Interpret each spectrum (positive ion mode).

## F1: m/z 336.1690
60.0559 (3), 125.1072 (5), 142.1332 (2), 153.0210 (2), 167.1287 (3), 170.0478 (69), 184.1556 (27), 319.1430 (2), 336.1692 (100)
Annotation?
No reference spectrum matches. Candidate ion formulas, none certain: C12H26N5O4S+ (88% of fragment height). Top candidate: [M+H]+ of C12H25N5O4S. Under C12H26N5O4S+: assigned ions: 184.1556 C8H18N5+, 170.0478 C4H12NO4S+, 167.1287 C8H15N4+, 125.1072 C7H13N2+. RT = 11.4 min

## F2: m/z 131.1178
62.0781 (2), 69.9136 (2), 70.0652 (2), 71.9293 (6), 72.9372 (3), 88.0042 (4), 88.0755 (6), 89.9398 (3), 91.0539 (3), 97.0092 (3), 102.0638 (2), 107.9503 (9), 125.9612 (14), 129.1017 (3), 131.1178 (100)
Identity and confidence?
The ion is C6H15N2O+. RT = 11.5 min

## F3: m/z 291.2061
126.1276 (100, C8H16N+), 170.1174 (17, C9H16NO2+), 291.2063 (93, C17H27N2O2+ precursor)
Which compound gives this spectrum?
C17H27N2O2+; most likely C17H26N2O2 as [M+H]+. No structure assigned. Confidence 0.90. RT = 11.7 min.
Chance of each structure for C17H26N2O2 [M+H]+: CCCN1CCCCC1C(=O)Nc1c(C)cc(O)cc1C: 0.30 | 3-Hydroxy Ropivacaine, CCCN1CCCCC1C(=O)Nc1c(C)ccc(O)c1C: 0.11 | something else: 0.59

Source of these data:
Organism or sample type: Homo sapiens
Preparation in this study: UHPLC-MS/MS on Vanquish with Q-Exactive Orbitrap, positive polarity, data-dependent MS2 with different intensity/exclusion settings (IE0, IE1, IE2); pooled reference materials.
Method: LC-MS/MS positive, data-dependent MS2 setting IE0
Material: cord serum
Study: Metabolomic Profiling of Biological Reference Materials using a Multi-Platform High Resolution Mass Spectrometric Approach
Keywords: Metabolomics, Biofluid
Accession: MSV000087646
